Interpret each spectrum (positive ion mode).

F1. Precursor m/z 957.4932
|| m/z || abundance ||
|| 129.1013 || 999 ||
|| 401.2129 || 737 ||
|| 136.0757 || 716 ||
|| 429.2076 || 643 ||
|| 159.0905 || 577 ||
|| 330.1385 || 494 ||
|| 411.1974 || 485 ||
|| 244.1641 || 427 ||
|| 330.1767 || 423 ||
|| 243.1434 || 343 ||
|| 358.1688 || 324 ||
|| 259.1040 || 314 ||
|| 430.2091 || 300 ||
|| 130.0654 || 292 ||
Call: By mass alone: 159.0905 C10H11N2+, 136.0757 C8H10NO+, 130.0654 C9H8N+. Commonly read as 159.0905 (tryptophan immonium), 136.0757 (tyrosine immonium), 130.0654 (indole methylene), though other structures fit. Observed at 5.5 min.

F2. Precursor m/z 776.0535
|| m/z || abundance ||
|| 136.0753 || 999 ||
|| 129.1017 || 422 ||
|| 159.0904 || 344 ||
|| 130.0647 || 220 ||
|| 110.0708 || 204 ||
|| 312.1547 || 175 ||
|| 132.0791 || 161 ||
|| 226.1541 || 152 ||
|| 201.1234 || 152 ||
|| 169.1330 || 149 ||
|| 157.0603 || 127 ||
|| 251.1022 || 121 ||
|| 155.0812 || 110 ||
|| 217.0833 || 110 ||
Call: By mass alone: 169.1330 C9H17N2O+, 159.0904 C10H11N2+, 157.0603 C6H9N2O3+, 155.0812 C7H11N2O2+, 136.0753 C8H10NO+, 130.0647 C9H8N+, 110.0708 C5H8N3+. Commonly read as 159.0904 (tryptophan immonium), 136.0753 (tyrosine immonium), 130.0647 (indole methylene), though other structures fit. Observed at 5.5 min.

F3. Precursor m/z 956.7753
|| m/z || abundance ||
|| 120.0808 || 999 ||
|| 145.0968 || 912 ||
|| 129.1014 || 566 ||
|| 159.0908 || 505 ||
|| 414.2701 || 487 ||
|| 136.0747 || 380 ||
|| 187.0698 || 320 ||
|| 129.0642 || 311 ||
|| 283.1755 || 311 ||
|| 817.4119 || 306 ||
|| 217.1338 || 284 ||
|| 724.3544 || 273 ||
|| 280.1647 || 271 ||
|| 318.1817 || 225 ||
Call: By mass alone: 159.0908 C10H11N2+, 145.0968 C6H13N2O2+. Commonly read as 159.0908 (tryptophan immonium), though other structures fit. Observed at 5.2 min.

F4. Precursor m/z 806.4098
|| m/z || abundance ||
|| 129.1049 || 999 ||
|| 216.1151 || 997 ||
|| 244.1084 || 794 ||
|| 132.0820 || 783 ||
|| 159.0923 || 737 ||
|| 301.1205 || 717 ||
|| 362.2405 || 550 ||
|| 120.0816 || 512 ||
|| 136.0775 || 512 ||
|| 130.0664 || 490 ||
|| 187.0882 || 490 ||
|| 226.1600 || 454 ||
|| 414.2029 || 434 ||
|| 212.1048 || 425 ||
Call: No annotation. Observed at 5.2 min.

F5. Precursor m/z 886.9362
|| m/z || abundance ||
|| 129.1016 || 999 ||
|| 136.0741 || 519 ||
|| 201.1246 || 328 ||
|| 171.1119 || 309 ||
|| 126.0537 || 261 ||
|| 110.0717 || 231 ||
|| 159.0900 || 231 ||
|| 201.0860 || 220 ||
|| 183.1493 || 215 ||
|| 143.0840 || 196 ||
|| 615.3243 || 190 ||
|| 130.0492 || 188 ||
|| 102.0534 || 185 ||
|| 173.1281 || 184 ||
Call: By mass alone: 173.1281 C8H17N2O2+, 130.0492 C5H8NO3+. Observed at 5.6 min.

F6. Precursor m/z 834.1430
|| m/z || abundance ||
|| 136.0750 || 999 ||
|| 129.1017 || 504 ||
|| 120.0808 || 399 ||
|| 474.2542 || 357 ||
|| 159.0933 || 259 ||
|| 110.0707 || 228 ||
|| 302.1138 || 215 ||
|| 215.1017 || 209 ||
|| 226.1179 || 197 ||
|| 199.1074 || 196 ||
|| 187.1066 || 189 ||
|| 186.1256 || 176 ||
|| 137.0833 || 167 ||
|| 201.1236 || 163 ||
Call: By mass alone: 110.0707 C5H8N3+. Commonly read as 110.0707 (histidine immonium), though other structures fit. Observed at 5.8 min.

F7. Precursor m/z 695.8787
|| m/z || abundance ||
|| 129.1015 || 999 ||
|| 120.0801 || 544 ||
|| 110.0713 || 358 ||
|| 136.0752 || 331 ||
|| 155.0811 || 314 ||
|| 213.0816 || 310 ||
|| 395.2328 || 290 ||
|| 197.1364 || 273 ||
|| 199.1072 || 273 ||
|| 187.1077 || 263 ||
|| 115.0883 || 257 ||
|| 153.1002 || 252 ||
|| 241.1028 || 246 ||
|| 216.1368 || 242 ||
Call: By mass alone: 155.0811 C7H11N2O2+, 136.0752 C8H10NO+. Commonly read as 136.0752 (tyrosine immonium), though other structures fit. Observed at 5.2 min.

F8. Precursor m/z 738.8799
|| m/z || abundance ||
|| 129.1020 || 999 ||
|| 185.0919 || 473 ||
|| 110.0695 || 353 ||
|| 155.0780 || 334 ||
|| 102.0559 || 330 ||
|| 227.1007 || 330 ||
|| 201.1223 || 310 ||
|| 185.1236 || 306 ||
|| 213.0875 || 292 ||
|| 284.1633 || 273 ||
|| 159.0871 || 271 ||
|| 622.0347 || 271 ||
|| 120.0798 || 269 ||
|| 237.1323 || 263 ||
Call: Not annotated. Observed at 5.1 min.

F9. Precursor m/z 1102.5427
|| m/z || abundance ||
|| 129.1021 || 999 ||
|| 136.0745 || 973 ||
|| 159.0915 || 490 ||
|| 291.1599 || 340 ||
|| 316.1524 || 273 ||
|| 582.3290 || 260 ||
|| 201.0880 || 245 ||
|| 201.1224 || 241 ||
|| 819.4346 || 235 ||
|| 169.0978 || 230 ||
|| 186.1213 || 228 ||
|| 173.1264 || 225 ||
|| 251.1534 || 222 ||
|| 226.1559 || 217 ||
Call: By mass alone: 159.0915 C10H11N2+. Commonly read as 159.0915 (tryptophan immonium), though other structures fit. Observed at 5.4 min.

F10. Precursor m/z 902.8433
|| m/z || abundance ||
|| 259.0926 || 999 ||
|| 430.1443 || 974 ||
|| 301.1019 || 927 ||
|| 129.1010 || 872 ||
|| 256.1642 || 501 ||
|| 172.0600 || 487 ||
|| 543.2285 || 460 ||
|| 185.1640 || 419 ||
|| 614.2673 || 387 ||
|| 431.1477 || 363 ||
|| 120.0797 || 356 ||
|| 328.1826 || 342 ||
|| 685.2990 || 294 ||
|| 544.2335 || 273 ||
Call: No confident match or formula. Observed at 5.6 min.

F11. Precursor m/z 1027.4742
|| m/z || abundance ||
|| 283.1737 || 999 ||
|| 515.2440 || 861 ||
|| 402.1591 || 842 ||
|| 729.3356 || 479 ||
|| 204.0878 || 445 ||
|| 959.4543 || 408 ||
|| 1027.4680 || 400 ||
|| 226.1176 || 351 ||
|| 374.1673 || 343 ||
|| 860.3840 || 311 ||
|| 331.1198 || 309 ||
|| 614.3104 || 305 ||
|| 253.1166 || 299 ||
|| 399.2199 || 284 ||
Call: Not annotated. Observed at 5.1 min.

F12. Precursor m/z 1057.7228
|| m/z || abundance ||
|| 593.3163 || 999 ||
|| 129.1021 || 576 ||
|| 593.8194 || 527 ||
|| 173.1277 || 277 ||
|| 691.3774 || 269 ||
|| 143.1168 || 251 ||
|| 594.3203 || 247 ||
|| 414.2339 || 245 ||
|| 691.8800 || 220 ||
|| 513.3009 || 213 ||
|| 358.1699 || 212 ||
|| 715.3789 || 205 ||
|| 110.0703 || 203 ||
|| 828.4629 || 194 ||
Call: By mass alone: 110.0703 C5H8N3+. Commonly read as 110.0703 (histidine immonium), though other structures fit. Observed at 5.4 min.

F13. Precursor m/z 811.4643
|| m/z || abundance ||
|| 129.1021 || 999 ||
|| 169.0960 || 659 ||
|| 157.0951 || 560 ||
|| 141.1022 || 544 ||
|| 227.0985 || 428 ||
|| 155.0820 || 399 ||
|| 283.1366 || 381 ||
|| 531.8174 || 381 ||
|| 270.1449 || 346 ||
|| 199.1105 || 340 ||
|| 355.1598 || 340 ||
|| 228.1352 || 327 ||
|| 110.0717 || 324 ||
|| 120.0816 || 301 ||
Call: By mass alone: 141.1022 C7H13N2O+. Observed at 5.2 min.

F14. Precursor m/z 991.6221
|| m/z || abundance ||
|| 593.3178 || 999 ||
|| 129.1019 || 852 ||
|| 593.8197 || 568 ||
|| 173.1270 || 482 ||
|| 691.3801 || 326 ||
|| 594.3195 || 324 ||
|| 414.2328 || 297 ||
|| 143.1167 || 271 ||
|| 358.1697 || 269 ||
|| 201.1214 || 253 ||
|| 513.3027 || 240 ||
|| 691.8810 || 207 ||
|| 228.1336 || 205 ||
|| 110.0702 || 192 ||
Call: By mass alone: 110.0702 C5H8N3+. Commonly read as 110.0702 (histidine immonium), though other structures fit. Observed at 5.4 min.

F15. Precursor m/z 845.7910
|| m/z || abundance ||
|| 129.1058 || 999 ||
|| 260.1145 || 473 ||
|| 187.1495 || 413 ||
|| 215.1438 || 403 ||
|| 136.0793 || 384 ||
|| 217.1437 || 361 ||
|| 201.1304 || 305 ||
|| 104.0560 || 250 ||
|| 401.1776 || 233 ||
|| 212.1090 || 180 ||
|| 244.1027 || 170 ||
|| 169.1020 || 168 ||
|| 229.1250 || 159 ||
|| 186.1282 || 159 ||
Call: Not annotated. Observed at 5.3 min.

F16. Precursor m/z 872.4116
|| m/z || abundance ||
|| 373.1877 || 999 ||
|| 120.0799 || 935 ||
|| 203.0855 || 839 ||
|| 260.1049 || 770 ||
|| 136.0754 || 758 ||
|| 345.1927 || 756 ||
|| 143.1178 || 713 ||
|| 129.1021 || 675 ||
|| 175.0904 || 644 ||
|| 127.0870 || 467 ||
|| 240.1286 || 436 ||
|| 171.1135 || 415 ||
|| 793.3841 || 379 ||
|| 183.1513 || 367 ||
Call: By mass alone: 143.1178 C7H15N2O+, 136.0754 C8H10NO+. Commonly read as 136.0754 (tyrosine immonium), though other structures fit. Observed at 5.8 min.

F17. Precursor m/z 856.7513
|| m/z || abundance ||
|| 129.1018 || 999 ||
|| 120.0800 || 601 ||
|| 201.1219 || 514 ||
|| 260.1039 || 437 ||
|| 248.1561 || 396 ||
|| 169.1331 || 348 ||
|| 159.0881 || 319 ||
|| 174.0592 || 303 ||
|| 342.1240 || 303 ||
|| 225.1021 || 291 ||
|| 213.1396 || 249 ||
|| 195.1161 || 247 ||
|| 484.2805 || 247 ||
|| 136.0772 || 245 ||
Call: By mass alone: 169.1331 C9H17N2O+. Observed at 5.6 min.

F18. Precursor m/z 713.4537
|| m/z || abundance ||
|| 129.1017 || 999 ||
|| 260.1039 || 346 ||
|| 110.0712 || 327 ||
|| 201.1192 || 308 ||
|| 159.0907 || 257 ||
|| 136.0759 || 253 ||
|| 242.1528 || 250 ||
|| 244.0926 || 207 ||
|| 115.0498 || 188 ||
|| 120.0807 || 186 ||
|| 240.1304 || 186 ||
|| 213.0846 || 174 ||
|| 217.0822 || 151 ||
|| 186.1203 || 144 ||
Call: By mass alone: 159.0907 C10H11N2+, 136.0759 C8H10NO+, 115.0498 C4H7N2O2+. Commonly read as 159.0907 (tryptophan immonium), 136.0759 (tyrosine immonium), though other structures fit. Observed at 5.6 min.

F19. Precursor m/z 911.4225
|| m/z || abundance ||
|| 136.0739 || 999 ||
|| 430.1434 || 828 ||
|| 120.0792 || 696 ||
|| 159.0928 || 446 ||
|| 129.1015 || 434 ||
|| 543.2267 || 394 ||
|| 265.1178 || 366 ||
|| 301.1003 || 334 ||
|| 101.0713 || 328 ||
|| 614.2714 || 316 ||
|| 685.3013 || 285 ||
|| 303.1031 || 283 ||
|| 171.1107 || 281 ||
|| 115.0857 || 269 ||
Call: By mass alone: 115.0857 C5H11N2O+, 101.0713 C4H9N2O+. Observed at 5.7 min.

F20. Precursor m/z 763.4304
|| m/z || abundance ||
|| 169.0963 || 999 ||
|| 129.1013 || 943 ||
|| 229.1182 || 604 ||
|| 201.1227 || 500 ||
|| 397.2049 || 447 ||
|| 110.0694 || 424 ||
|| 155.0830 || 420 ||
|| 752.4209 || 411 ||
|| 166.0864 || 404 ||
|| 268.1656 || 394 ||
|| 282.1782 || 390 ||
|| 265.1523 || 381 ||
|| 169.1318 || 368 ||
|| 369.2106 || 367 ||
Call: By mass alone: 166.0864 C9H12NO2+. Observed at 5.1 min.

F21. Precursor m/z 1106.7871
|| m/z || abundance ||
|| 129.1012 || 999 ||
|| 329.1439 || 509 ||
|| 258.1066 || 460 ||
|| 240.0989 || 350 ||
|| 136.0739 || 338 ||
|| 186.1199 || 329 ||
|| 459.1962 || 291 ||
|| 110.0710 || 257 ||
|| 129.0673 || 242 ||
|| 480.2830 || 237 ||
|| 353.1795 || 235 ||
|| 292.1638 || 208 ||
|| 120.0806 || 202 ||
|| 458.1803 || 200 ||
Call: By mass alone: 110.0710 C5H8N3+. Commonly read as 110.0710 (histidine immonium), though other structures fit. Observed at 5.4 min.

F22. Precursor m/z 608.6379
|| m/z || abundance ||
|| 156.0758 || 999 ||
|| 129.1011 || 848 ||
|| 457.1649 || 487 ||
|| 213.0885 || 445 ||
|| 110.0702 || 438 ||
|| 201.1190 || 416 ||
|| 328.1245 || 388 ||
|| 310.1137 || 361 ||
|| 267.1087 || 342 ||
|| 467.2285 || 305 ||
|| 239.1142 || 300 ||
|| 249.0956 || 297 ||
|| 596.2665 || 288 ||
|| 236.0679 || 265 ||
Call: By mass alone: 156.0758 C6H10N3O2+, 110.0702 C5H8N3+. Commonly read as 110.0702 (histidine immonium), though other structures fit. Observed at 5.4 min.

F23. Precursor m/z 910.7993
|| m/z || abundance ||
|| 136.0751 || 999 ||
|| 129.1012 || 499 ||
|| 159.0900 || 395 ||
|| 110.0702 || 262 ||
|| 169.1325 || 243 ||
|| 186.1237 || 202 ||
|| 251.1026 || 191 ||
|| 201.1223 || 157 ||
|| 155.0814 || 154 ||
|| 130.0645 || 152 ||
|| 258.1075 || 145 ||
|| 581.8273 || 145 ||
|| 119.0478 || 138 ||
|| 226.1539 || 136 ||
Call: By mass alone: 136.0751 C8H10NO+, 130.0645 C9H8N+, 110.0702 C5H8N3+. Commonly read as 136.0751 (tyrosine immonium), 130.0645 (indole methylene), 110.0702 (histidine immonium), though other structures fit. Observed at 5.5 min.

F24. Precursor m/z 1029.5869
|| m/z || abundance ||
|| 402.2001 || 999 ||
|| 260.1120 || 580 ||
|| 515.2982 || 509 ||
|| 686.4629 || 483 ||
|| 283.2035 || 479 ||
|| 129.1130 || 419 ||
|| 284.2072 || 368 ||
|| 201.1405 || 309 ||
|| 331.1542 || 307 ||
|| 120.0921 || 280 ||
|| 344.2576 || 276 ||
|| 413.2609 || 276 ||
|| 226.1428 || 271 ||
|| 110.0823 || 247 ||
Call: Possibly a dimer of the ion at 515.2982. Observed at 5.5 min.

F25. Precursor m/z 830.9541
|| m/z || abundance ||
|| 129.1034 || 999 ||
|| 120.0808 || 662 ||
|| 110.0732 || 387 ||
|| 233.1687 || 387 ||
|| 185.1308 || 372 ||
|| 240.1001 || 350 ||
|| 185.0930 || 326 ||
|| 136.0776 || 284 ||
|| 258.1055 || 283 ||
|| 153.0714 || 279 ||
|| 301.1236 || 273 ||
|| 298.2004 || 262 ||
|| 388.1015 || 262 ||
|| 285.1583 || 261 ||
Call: No confident match or formula. Observed at 5.3 min.

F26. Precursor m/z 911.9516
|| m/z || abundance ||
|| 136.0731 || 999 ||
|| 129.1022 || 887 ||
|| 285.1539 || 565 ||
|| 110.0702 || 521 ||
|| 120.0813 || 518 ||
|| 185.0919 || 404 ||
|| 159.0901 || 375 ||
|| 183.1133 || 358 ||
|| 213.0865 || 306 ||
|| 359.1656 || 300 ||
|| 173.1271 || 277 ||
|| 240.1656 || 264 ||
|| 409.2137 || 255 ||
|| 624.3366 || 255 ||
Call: By mass alone: 110.0702 C5H8N3+. Commonly read as 110.0702 (histidine immonium), though other structures fit. Observed at 5.4 min.

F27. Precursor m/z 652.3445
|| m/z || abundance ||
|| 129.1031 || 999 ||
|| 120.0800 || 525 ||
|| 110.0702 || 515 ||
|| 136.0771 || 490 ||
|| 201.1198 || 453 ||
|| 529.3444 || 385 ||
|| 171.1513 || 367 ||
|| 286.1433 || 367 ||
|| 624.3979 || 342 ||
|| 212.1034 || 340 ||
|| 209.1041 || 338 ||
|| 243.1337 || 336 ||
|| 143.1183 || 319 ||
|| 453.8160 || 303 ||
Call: By mass alone: 110.0702 C5H8N3+. Commonly read as 110.0702 (histidine immonium), though other structures fit. Observed at 5.3 min.

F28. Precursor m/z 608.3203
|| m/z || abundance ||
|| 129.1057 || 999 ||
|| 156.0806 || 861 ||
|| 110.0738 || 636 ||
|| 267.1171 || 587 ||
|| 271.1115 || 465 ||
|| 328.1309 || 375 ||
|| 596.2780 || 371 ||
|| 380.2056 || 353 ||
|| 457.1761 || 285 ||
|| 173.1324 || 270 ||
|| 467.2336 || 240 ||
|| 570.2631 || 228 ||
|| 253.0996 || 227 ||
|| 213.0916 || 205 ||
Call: By mass alone: 173.1324 C13H17+, 156.0806 C11H10N+. Observed at 5.4 min.

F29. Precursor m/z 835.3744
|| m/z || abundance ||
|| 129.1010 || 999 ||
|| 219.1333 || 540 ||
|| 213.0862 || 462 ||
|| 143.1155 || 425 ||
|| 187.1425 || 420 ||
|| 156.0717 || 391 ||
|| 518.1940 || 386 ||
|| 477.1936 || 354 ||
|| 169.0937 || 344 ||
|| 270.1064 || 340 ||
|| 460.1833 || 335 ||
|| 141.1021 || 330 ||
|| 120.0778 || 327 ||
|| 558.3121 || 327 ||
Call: By mass alone: 141.1021 C7H13N2O+. Observed at 5.1 min.

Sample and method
Sample origin: Homo sapiens
Acquired on: maXis
Preparation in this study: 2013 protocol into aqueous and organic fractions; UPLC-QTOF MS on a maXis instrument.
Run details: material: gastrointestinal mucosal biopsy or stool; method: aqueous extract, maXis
Title: Human dataset
Tags: Human, Gastrointestinal tract
Accession: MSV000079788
